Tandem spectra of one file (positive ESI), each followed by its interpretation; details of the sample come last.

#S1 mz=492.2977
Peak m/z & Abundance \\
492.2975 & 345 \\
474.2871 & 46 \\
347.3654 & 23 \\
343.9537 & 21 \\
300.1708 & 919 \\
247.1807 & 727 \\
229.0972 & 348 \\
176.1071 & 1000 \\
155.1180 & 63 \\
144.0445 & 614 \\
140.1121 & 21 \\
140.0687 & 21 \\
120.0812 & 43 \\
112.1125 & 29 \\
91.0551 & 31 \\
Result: By mass alone: 155.1180 C8H15N2O+. Ranked ion formulas (unconfirmed): C28H38N5O3+ 0.15. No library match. Retention time: 190 s.

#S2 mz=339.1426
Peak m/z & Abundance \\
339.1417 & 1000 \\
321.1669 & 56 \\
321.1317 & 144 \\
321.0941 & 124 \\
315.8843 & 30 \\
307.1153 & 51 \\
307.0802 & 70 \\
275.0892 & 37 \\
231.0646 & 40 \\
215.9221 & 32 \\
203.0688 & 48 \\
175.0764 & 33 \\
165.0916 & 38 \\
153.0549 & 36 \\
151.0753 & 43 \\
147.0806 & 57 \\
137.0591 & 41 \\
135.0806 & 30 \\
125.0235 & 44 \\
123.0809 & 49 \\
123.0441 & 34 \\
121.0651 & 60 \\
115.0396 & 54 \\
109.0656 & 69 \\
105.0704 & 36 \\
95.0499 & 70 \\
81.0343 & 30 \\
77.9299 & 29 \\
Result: Mass differences fit H2O to 321.1317. By mass alone: 153.0549 C8H9O3+, 135.0806 C9H11O+, 125.0235 C6H5O3+, 123.0809 C8H11O+, 123.0441 C7H7O2+, 121.0651 C8H9O+, 115.0396 C5H7O3+, 109.0656 C7H9O+, 105.0704 C8H9+, 95.0499 C6H7O+, 81.0343 C5H5O+. No confident formula. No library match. Retention time: 195 s.

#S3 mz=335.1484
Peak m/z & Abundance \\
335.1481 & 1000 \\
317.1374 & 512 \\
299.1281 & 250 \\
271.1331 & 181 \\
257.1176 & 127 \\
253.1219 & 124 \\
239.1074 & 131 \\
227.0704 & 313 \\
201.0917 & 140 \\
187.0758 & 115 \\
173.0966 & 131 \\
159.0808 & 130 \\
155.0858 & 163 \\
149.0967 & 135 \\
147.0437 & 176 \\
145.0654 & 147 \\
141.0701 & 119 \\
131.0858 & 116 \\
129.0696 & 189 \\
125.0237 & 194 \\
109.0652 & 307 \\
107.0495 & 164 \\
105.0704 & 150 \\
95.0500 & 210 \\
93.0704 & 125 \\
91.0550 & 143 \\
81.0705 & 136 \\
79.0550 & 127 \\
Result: Ion C18H23O6+, likely [M+H]+ of C18H22O6; structure open. Confidence 0.70. Retention time: 207 s.
Peak assignments: m/z 335.1481 C18H23O6+ precursor; m/z 299.1281 C18H19O4+ loss of 2 H2O; m/z 271.1331 C17H19O3+ loss of CH2O2 + H2O; m/z 257.1176 C16H17O3+ loss of C2H6O3; m/z 253.1219 C17H17O2+ loss of CH6O4; m/z 239.1074 C16H15O2+ loss of C2H8O4; m/z 201.0917 C13H13O2+ loss of C5H10O4; m/z 187.0758 C12H11O2+ loss of C6H12O4; m/z 173.0966 C12H13O+ loss of C6H10O5; m/z 159.0808 C11H11O+ loss of C7H12O5; m/z 155.0858 C12H11+ loss of C6H12O6; m/z 149.0967 C10H13O+ loss of C8H10O5; m/z 147.0437 C9H7O2+ loss of C9H16O4; m/z 145.0654 C10H9O+ loss of C8H14O5; m/z 141.0701 C11H9+ loss of C7H14O6; m/z 131.0858 C10H11+; m/z 129.0696 C10H9+; m/z 125.0237 C6H5O3+; m/z 109.0652 C7H9O+; m/z 107.0495 C7H7O+; m/z 105.0704 C8H9+; m/z 95.0500 C6H7O+; m/z 93.0704 C7H9+; m/z 91.0550 C7H7+; m/z 81.0705 C6H9+; m/z 79.0550 C6H7+

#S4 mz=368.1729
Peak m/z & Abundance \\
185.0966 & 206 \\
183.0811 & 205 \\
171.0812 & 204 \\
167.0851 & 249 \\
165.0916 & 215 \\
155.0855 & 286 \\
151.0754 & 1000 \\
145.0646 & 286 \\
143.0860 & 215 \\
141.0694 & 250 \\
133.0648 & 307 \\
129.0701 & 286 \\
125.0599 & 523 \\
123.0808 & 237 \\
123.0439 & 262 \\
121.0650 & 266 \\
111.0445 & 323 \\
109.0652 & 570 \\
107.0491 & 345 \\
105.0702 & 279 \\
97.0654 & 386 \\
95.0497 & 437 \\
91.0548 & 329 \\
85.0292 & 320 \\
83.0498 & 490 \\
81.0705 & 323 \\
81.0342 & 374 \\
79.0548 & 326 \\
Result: By mass alone: 155.0855 C12H11+, 143.0860 C11H11+, 141.0694 C11H9+, 129.0701 C10H9+, 125.0599 C7H9O2+, 123.0808 C8H11O+, 121.0650 C8H9O+, 111.0445 C6H7O2+, 109.0652 C7H9O+, 105.0702 C8H9+, 97.0654 C6H9O+, 95.0497 C6H7O+, 91.0548 C7H7+, 85.0292 C4H5O2+, 83.0498 C5H7O+, 81.0705 C6H9+, 81.0342 C5H5O+, 79.0548 C6H7+. Ranked ion formulas (unconfirmed): C15H30NO7S+ 0.16. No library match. Retention time: 205 s.

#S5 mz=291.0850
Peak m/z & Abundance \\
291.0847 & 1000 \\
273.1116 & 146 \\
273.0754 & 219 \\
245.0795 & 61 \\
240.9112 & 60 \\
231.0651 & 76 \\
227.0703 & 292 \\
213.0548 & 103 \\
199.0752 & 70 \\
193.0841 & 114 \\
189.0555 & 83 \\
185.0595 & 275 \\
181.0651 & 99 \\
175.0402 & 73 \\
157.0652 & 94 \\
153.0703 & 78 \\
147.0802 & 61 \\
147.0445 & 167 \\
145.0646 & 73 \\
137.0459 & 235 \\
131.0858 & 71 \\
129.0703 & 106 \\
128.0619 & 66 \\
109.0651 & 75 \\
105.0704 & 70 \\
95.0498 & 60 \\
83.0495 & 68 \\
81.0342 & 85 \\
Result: Ion formula C13H16NaO6+; adduct and structure open. This ion alone may not settle the call. Confidence 0.90. Retention time: 203 s.
Peak assignments: m/z 291.0847 C13H16NaO6+ precursor; m/z 245.0795 C12H14NaO4+ loss of CH2O2; m/z 231.0651 C13H11O4+ loss of H5NaO2; m/z 213.0548 C13H9O3+ loss of H7NaO3; m/z 199.0752 C13H11O2+ loss of H5NaO4; m/z 193.0841 C9H14NaO3+ loss of C4H2O3; m/z 189.0555 C11H9O3+ loss of C2H7NaO3; m/z 185.0595 C12H9O2+ loss of CH7NaO4; m/z 175.0402 C10H7O3+ loss of C3H9NaO3; m/z 157.0652 C11H9O+ loss of C2H7NaO5; m/z 153.0703 C12H9+ loss of CH7NaO6; m/z 147.0802 C10H11O+ loss of C3H5NaO5; m/z 147.0445 C9H7O2+ loss of C4H9NaO4; m/z 145.0646 C10H9O+ loss of C3H7NaO5; m/z 131.0858 C10H11+ loss of C3H5NaO6; m/z 129.0703 C10H9+ loss of C3H7NaO6; m/z 128.0619 C10H8+•; m/z 109.0651 C7H9O+ loss of C6H7NaO5; m/z 105.0704 C8H9+ loss of C5H7NaO6; m/z 95.0498 C6H7O+ loss of C7H9NaO5; m/z 83.0495 C5H7O+; m/z 81.0342 C5H5O+

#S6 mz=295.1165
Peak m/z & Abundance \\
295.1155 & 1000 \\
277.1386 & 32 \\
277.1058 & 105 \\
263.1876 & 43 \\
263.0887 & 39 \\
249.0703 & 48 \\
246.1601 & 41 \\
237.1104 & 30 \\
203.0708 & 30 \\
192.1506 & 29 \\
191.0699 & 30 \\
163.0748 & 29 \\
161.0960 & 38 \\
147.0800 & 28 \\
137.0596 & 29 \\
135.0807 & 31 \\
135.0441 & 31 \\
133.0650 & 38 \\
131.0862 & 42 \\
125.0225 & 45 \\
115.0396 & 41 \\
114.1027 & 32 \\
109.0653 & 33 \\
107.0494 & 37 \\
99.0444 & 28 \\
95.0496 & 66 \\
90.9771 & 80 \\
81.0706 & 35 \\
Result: Mass differences fit H2O to 277.1058, C5H8O4 to 163.0748, C6H10O5 to 133.0650. By mass alone: 135.0807 C9H11O+, 131.0862 C10H11+, 115.0396 C5H7O3+, 114.1027 C5H12N3+, 109.0653 C7H9O+, 107.0494 C7H7O+, 99.0444 C5H7O2+, 95.0496 C6H7O+, 81.0706 C6H9+. No confident formula. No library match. Retention time: 204 s.

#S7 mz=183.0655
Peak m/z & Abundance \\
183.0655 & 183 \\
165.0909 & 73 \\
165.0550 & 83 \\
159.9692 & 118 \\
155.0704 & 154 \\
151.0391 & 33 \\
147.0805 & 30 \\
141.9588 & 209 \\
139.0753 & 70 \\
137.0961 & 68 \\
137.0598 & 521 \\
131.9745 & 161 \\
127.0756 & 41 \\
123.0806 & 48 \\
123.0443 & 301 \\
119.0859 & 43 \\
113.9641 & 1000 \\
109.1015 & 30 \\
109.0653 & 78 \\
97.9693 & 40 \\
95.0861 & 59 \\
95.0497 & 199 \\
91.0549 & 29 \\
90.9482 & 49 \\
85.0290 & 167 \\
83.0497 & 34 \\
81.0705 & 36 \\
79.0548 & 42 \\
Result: Ion C9H11O4+, likely [M+H]+ of C9H10O4; structure open. Retention time: 198 s.

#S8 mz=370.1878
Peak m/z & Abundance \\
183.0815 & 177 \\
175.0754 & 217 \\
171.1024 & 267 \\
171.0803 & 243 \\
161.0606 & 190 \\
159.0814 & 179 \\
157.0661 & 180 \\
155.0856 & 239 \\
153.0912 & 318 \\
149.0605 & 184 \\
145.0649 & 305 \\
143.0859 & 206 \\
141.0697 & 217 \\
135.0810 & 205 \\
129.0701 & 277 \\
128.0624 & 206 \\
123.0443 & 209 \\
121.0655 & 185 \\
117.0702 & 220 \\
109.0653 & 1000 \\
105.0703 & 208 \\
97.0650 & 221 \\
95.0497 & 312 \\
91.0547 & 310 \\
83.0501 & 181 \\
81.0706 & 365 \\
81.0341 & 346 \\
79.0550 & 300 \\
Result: Ion formula probably C18H28NO7+. This scan alone may not settle the call. Confidence 0.62. Retention time: 201 s.
Peak assignments: m/z 183.0815 C13H11O+ loss of C5H17NO6; m/z 175.0754 C11H11O2+ loss of C7H17NO5; m/z 171.1024 C9H15O3+ loss of C9H13NO4; m/z 171.0803 C12H11O+ loss of C6H17NO6; m/z 161.0606 C10H9O2+; m/z 159.0814 C11H11O+; m/z 157.0661 C11H9O+; m/z 155.0856 C12H11+; m/z 153.0912 C9H13O2+; m/z 149.0605 C9H9O2+; m/z 145.0649 C10H9O+; m/z 143.0859 C11H11+; m/z 141.0697 C11H9+; m/z 135.0810 C9H11O+; m/z 129.0701 C10H9+; m/z 128.0624 C10H8+•; m/z 123.0443 C7H7O2+; m/z 121.0655 C8H9O+; m/z 117.0702 C9H9+; m/z 109.0653 C7H9O+; m/z 105.0703 C8H9+; m/z 97.0650 C6H9O+; m/z 95.0497 C6H7O+; m/z 91.0547 C7H7+; m/z 83.0501 C5H7O+; m/z 81.0706 C6H9+; m/z 81.0341 C5H5O+; m/z 79.0550 C6H7+

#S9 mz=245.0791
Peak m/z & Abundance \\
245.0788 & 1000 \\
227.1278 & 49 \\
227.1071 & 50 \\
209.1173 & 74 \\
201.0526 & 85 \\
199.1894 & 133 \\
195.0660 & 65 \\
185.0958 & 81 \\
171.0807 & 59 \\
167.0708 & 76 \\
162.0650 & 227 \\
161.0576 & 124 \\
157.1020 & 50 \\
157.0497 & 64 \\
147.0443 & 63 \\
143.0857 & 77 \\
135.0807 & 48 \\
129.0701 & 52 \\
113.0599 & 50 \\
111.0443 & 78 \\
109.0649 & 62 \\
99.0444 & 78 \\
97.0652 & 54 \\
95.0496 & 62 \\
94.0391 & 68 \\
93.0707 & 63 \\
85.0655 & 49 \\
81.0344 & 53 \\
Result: By mass alone: 143.0857 C11H11+, 135.0807 C9H11O+, 129.0701 C10H9+, 113.0599 C6H9O2+, 111.0443 C6H7O2+, 109.0649 C7H9O+, 99.0444 C5H7O2+, 97.0652 C6H9O+, 95.0496 C6H7O+, 93.0707 C7H9+, 85.0655 C5H9O+. No confident formula. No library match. Retention time: 207 s.

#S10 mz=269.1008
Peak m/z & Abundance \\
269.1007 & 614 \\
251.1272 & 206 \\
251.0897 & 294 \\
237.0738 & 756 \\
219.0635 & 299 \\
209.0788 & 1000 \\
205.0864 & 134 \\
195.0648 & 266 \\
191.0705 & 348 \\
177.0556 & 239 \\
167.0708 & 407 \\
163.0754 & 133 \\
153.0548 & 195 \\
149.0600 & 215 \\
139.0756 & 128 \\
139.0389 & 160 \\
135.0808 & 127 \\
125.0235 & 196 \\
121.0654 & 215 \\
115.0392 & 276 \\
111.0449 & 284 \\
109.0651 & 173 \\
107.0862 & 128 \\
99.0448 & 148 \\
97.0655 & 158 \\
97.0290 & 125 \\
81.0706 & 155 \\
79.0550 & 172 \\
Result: Ion formula probably C11H18NaO6+. Confidence 0.72. Retention time: 203 s.
Peak assignments: m/z 269.1007 C11H18NaO6+ precursor; m/z 251.0897 C11H16NaO5+ loss of H2O; m/z 237.0738 C10H14NaO5+ loss of CH4O; m/z 209.0788 C9H14NaO4+ loss of C2H4O2; m/z 195.0648 C10H11O4+ loss of CH7NaO2; m/z 191.0705 C11H11O3+ loss of H7NaO3; m/z 177.0556 C10H9O3+ loss of CH9NaO3; m/z 167.0708 C9H11O3+ loss of C2H7NaO3; m/z 163.0754 C10H11O2+ loss of CH7NaO4; m/z 153.0548 C8H9O3+ loss of C3H9NaO3; m/z 149.0600 C9H9O2+ loss of C2H9NaO4; m/z 139.0756 C8H11O2+ loss of C3H7NaO4; m/z 139.0389 C7H7O3+ loss of C4H11NaO3; m/z 135.0808 C9H11O+ loss of C2H7NaO5; m/z 125.0235 C6H5O3+ loss of C5H13NaO3; m/z 121.0654 C8H9O+ loss of C3H9NaO5; m/z 115.0392 C5H7O3+ loss of C6H11NaO3; m/z 111.0449 C6H7O2+ loss of C5H11NaO4; m/z 109.0651 C7H9O+ loss of C4H9NaO5; m/z 107.0862 C8H11+ loss of C3H7NaO6; m/z 99.0448 C5H7O2+ loss of C6H11NaO4; m/z 97.0655 C6H9O+ loss of C5H9NaO5; m/z 97.0290 C5H5O2+ loss of C6H13NaO4; m/z 81.0706 C6H9+ loss of C5H9NaO6; m/z 79.0550 C6H7+ loss of C5H11NaO6

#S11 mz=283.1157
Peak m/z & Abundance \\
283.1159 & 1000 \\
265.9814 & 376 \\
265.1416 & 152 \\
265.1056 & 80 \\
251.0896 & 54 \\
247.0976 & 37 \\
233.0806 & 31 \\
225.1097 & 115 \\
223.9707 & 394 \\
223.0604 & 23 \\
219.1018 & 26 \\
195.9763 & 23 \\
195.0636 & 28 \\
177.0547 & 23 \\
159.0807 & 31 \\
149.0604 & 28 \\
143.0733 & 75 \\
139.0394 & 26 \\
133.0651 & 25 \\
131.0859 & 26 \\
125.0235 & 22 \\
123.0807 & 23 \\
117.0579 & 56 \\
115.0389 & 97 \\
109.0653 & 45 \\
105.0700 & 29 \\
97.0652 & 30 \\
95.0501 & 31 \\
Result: Ion formula probably C12H20NaO6+. This scan alone may not settle the call. Retention time: 191 s.

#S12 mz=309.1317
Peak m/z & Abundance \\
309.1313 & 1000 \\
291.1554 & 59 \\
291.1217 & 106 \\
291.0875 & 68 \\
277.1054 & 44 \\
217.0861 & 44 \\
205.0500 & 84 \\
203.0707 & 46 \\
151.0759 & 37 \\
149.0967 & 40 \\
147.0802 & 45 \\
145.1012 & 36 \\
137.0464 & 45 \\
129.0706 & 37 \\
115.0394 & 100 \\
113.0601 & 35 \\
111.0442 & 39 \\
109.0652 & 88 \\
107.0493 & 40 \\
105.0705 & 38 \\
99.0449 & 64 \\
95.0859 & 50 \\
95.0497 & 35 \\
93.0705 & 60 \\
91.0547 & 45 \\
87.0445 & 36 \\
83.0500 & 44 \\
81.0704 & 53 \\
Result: Ion formula probably C14H22NaO6+. This spectrum alone may not be enough to confirm it. Confidence 0.71. Retention time: 209 s.
Peak assignments: m/z 309.1313 C14H22NaO6+ precursor; m/z 291.1217 C14H20NaO5+ loss of H2O; m/z 277.1054 C13H18NaO5+ loss of CH4O; m/z 217.0861 C13H13O3+ loss of CH9NaO3; m/z 203.0707 C12H11O3+ loss of C2H11NaO3; m/z 151.0759 C9H11O2+ loss of C5H11NaO4; m/z 149.0967 C10H13O+ loss of C4H9NaO5; m/z 147.0802 C10H11O+ loss of C4H11NaO5; m/z 145.1012 C11H13+ loss of C3H9NaO6; m/z 129.0706 C10H9+ loss of C4H13NaO6; m/z 115.0394 C5H7O3+ loss of C9H15NaO3; m/z 113.0601 C6H9O2+ loss of C8H13NaO4; m/z 111.0442 C6H7O2+ loss of C8H15NaO4; m/z 109.0652 C7H9O+; m/z 107.0493 C7H7O+; m/z 105.0705 C8H9+; m/z 99.0449 C5H7O2+; m/z 95.0859 C7H11+; m/z 95.0497 C6H7O+; m/z 93.0705 C7H9+; m/z 91.0547 C7H7+; m/z 87.0445 C4H7O2+; m/z 83.0500 C5H7O+; m/z 81.0704 C6H9+

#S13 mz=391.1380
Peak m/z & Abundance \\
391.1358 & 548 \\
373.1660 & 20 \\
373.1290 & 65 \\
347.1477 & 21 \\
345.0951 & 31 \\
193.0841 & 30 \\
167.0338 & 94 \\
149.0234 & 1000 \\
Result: Ion formula probably C18H24NaO8+. This scan alone may not settle the call. Confidence 0.68. Retention time: 203 s.
Peak assignments: m/z 391.1358 C18H24NaO8+ precursor; m/z 167.0338 C8H7O4+; m/z 149.0234 C8H5O3+

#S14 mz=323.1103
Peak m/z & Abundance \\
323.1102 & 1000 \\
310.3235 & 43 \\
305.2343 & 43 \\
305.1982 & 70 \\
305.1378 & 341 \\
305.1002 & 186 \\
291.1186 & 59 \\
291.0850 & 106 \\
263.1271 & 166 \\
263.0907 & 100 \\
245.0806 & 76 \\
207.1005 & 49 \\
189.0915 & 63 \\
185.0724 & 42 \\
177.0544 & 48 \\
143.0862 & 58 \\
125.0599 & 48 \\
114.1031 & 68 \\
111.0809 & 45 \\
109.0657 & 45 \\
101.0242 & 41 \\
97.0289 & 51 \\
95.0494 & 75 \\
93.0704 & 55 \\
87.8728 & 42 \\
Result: Ion formula probably C14H20NaO7+. Confidence 0.79. Retention time: 194 s.
Peak assignments: m/z 323.1102 C14H20NaO7+ precursor; m/z 305.1002 C14H18NaO6+ loss of H2O; m/z 291.0850 C13H16NaO6+ loss of CH4O; m/z 263.0907 C12H16NaO5+ loss of C2H4O2; m/z 245.0806 C14H13O4+ loss of H7NaO3; m/z 207.1005 C10H16NaO3+ loss of C4H4O4; m/z 189.0915 C12H13O2+ loss of C2H7NaO5; m/z 177.0544 C10H9O3+ loss of C4H11NaO4; m/z 143.0862 C11H11+ loss of C3H9NaO7; m/z 125.0599 C7H9O2+ loss of C7H11NaO5; m/z 111.0809 C7H11O+; m/z 109.0657 C7H9O+; m/z 101.0242 C4H5O3+; m/z 97.0289 C5H5O2+; m/z 95.0494 C6H7O+; m/z 93.0704 C7H9+

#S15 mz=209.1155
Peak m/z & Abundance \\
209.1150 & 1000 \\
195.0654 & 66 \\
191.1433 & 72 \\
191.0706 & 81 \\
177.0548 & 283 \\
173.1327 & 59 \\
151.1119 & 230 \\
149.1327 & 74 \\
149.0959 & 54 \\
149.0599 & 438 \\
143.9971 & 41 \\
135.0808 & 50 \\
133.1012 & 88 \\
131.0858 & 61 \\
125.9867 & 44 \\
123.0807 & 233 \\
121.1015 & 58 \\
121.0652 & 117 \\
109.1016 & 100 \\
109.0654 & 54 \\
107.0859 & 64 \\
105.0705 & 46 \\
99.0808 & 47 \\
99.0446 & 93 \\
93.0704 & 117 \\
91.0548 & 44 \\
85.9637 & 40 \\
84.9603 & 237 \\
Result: Ion formula probably C10H18NaO3+. This spectrum alone may not be enough to confirm it. Confidence 0.73. Retention time: 207 s.
Peak assignments: m/z 209.1150 C10H18NaO3+ precursor; m/z 151.1119 C10H15O+ loss of H3NaO2; m/z 149.0959 C10H13O+ loss of H5NaO2; m/z 135.0808 C9H11O+ loss of CH7NaO2; m/z 133.1012 C10H13+ loss of H5NaO3; m/z 131.0858 C10H11+ loss of H7NaO3; m/z 123.0807 C8H11O+ loss of C2H7NaO2; m/z 121.1015 C9H13+ loss of CH5NaO3; m/z 121.0652 C8H9O+ loss of C2H9NaO2; m/z 109.1016 C8H13+ loss of C2H5NaO3; m/z 109.0654 C7H9O+ loss of C3H9NaO2; m/z 107.0859 C8H11+ loss of C2H7NaO3; m/z 105.0705 C8H9+ loss of C2H9NaO3; m/z 99.0808 C6H11O+ loss of C4H7NaO2; m/z 99.0446 C5H7O2+ loss of C5H11NaO; m/z 93.0704 C7H9+ loss of C3H9NaO3; m/z 91.0548 C7H7+ loss of C3H11NaO3

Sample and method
Sample origin: Stachytarpheta cayennensis
Instrument: Q Exactive
Latitude and longitude as deposited: 21.64 N, 158.07 W
Method: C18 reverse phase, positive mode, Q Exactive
Material: plant
Extract: methanol-water (4:1)
Study: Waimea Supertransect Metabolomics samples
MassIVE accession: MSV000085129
